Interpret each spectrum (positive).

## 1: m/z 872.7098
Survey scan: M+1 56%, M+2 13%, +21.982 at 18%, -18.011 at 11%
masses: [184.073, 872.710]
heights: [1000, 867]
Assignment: Probably PC 42:1, C50H98NO8P, as [M+H]+. It comes off at 580 s. Energy setting: 21.
Assigned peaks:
- 184.073: C5H15NO4P+
- 872.710: precursor

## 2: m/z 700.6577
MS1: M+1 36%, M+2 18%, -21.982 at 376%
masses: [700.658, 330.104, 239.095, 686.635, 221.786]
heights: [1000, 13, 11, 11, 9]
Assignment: Ion formula C44H87NNaO3+; adduct and structure open. Another ion of the same compound would help confirm this. It comes off at 586 s. Energy setting: 21.

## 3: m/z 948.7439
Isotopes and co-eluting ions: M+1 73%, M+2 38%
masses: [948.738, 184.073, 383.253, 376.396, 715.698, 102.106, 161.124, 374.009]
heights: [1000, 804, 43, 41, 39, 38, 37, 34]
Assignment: C56H103NO8P+; most likely C56H102NO8P as [M+H]+. No structure assigned. This scan alone may not settle the call. It comes off at 588 s. Energy setting: 21.
Assigned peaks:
- 184.073: C5H15NO4P+
- 948.738: precursor

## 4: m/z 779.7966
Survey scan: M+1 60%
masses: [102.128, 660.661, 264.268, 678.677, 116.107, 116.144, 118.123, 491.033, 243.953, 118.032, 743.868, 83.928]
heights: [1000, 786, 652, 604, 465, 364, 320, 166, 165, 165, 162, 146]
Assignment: No confident match or formula. It comes off at 585 s. Energy setting: 21.

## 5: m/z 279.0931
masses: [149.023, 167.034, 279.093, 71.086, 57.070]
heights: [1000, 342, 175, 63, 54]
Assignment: No confident match or formula. The spectrum may be mixed. It comes off at 584 s. Energy setting: 21.

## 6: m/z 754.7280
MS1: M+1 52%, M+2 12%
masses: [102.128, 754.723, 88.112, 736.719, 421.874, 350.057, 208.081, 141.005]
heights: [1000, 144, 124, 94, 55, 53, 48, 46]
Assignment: Ion formula probably C47H96NO5+. It comes off at 591 s. Energy setting: 21.
Assigned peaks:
- 736.719: C47H94NO4+ loss of H2O
- 754.723: precursor

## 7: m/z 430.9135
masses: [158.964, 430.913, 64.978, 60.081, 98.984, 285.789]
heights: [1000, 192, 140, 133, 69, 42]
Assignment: Likely inorganic or metal-containing ion. This scan alone may not settle the call. It comes off at 585 s. Energy setting: 21.

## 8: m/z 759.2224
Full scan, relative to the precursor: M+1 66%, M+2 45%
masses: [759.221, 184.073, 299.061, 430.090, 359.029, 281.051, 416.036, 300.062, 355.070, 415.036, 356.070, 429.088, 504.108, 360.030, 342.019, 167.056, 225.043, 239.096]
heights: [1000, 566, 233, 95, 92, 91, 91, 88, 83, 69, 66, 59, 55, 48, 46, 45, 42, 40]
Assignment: Unassigned. It comes off at 592 s. Energy setting: 21.

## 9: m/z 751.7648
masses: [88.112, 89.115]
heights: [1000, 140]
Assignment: Candidate ion formulas, none certain: C48H99N2O3+ (score 0.36, explains 54%). The spectrum may be mixed. It comes off at 586 s. Energy setting: 21.

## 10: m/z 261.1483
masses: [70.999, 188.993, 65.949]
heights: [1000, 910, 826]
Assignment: Ion formula C16H21O3+; adduct and structure open. This scan alone may not settle the call. It comes off at 580 s. Energy setting: 21.

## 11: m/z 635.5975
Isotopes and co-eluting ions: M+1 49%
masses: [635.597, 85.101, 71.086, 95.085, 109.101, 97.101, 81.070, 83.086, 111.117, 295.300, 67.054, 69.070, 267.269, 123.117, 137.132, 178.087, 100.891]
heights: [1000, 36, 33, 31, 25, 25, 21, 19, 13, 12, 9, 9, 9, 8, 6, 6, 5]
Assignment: Ion formula probably C41H79O4+. Likely class: Glycerolipids. It comes off at 591 s. Energy setting: 21.
Assigned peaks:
- 67.054: C5H7+
- 69.070: C5H9+
- 71.086: C5H11+
- 81.070: C6H9+
- 83.086: C6H11+
- 85.101: C6H13+
- 95.085: C7H11+
- 97.101: C7H13+
- 109.101: C8H13+
- 111.117: C8H15+
- 123.117: C9H15+
- 137.132: C10H17+
- 267.269: C18H35O+
- 295.300: C20H39O+
- 635.597: precursor

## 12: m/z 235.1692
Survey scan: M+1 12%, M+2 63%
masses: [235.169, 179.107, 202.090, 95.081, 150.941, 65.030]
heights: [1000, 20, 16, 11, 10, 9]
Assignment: Ion formula probably C15H23O2+. It comes off at 583 s. Energy setting: 21.

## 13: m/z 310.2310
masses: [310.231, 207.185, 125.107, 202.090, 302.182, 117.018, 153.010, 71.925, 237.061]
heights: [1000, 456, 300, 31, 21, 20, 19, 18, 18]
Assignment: [M+H]+ of C17H31N3S; best candidate, uncertain: N,N'-dicyclohexylthiomorpholine-4-carboximidamide, C1CCC(N=C(NC2CCCCC2)N2CCSCC2)CC1. This scan alone may not settle the call. It comes off at 580 s. Energy setting: 21.
Structure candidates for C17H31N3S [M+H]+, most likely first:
- 0.52 N,N'-dicyclohexylthiomorpholine-4-carboximidamide, C1CCC(N=C(NC2CCCCC2)N2CCSCC2)CC1
- 0.48 other
Assigned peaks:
- 125.107: C7H13N2+
- 207.185: C13H23N2+
- 310.231: precursor

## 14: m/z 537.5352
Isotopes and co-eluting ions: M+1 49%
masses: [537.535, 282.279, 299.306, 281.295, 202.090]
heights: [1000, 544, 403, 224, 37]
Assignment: Likely N-[2-(hexadecanoylamino)ethyl]hexadecanamide, CCCCCCCCCCCCCCCC(=O)NCCNC(=O)CCCCCCCCCCCCCCC or a close isomer (C34H68N2O2, [M+H]+). It comes off at 585 s. Energy setting: 21.
Structure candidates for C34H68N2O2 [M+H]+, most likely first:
- 0.72 N-[2-(hexadecanoylamino)ethyl]hexadecanamide, CCCCCCCCCCCCCCCC(=O)NCCNC(=O)CCCCCCCCCCCCCCC
- 0.04 2-hexyl-N-[2-(2-hexyldecanoylamino)ethyl]decanamide, CCCCCCCCC(CCCCCC)C(=O)NCCNC(=O)C(CCCCCC)CCCCCCCC
- 0.24 other
Assigned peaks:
- 281.295: C18H37N2+
- 282.279: C18H36NO+
- 299.306: C18H39N2O+
- 537.535: precursor

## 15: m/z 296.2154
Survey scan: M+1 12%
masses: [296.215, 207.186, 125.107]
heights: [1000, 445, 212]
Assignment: Candidate ion formulas, none certain: C16H30N3S+ (score 0.72, explains 64%). Top candidate: [M+H]+ of C16H29N3S. Under C16H30N3S+: fragments: 207.186 C13H23N2+, 125.107 C7H13N2+. It comes off at 581 s. Energy setting: 21.

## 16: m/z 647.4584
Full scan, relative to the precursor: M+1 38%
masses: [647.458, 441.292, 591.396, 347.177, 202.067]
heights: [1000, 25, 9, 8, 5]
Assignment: [M+H]+ of C42H63O3P; best candidate, uncertain: Irgafos 168, CC(C)(C)c1ccc(OP(Oc2ccc(C(C)(C)C)cc2C(C)(C)C)Oc2ccc(C(C)(C)C)cc2C(C)(C)C)c(C(C)(C)C)c1. Likely class: Benzene and substituted derivatives. It comes off at 593 s. Energy setting: 21.
Structure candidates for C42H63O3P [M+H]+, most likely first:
- 0.51 Irgafos 168, CC(C)(C)c1ccc(OP(Oc2ccc(C(C)(C)C)cc2C(C)(C)C)Oc2ccc(C(C)(C)C)cc2C(C)(C)C)c(C(C)(C)C)c1
- 0.49 other
Assigned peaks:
- 347.177: C20H28O3P+
- 591.396: C38H56O3P+ loss of C4H8
- 647.458: precursor

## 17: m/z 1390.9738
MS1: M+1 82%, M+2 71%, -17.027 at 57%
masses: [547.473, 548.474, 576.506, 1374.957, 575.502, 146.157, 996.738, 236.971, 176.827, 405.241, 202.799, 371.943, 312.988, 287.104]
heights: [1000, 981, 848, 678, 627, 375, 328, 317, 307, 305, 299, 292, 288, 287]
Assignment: Ion formula probably C75H142NO17P2+. Much of the strong signal is not assigned to this ion. It comes off at 593 s. Energy setting: 21.

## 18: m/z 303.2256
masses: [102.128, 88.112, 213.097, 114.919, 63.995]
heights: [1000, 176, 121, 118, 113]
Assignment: Not annotated. It comes off at 582 s. Energy setting: 21.

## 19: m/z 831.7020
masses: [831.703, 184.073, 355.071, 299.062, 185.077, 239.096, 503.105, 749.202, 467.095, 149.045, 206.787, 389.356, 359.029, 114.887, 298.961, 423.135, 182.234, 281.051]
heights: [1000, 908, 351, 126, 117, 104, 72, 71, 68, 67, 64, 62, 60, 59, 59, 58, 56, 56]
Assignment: Probably PC O-40:1, C48H96NO7P, as [M+H]+. The selected precursor is its M+1 isotope peak. The spectrum may be mixed. It comes off at 583 s. Energy setting: 21.

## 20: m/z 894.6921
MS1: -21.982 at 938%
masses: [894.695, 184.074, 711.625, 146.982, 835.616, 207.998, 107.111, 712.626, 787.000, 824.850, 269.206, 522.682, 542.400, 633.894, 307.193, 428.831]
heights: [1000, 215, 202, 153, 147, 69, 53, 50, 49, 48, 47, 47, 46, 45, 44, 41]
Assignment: Ion formula probably C50H98NNaO8P+. Another ion of the same compound would help confirm this. It comes off at 581 s. Energy setting: 21.
Assigned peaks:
- 146.982: C2H5NaO4P+
- 207.998: C3H8NNaO6P+
- 307.193: C21H25NO+•
- 711.625: C45H84NaO4+
- 894.695: precursor

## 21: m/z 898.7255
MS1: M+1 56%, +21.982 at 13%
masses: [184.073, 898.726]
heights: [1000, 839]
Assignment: Ion formula C52H101NO8P+; adduct and structure open. This scan alone may not settle the call. It comes off at 587 s. Energy setting: 21.
Assigned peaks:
- 184.073: C5H15NO4P+
- 898.726: precursor

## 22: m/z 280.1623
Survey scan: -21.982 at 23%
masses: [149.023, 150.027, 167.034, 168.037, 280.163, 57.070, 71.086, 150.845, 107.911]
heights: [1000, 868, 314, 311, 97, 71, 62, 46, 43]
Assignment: [M+H]+ of C16H22O4; best candidate, uncertain: MEHP, CCCCC(CC)COC(=O)c1ccccc1C(=O)O. Likely class: Benzene and substituted derivatives. The selected precursor is its M+1 isotope peak. It comes off at 594 s. Energy setting: 21.

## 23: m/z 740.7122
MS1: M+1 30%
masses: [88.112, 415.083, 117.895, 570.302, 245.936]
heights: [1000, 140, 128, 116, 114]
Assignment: Candidate ion formulas, none certain: C46H94NO5+ (score 0.26, explains 42%). It comes off at 592 s. Energy setting: 21.

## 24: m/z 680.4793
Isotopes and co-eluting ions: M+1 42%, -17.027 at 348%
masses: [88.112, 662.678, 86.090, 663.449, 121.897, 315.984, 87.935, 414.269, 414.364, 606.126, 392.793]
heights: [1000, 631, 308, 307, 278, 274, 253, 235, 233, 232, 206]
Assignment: Ion formula C42H67NO4P+; adduct and structure open. Another ion of the same compound would help confirm this. It comes off at 590 s. Energy setting: 21.

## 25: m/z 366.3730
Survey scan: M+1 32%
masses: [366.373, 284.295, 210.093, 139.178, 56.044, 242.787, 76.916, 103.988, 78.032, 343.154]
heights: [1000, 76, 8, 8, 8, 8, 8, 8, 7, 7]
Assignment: Ion formula probably C24H48NO+. It comes off at 590 s. Energy setting: 21.
Structure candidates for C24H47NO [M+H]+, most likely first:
- 0.13 N-cyclohexyloctadecanamide, CCCCCCCCCCCCCCCCCC(=O)NC1CCCCC1
- 0.87 other
Assigned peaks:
- 284.295: C18H38NO+ loss of C6H10
- 366.373: precursor

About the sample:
Source: Homo sapiens; human cytomegalovirus
Instrument: Thermo Orbitrap Exploris 240
Strain: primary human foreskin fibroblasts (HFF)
Material: cultured primary fibroblast cells
Method: positive mode, reversed phase C18
Time: 72 hours post infection
Treatment: HCMV infection with vehicle (water)
Sample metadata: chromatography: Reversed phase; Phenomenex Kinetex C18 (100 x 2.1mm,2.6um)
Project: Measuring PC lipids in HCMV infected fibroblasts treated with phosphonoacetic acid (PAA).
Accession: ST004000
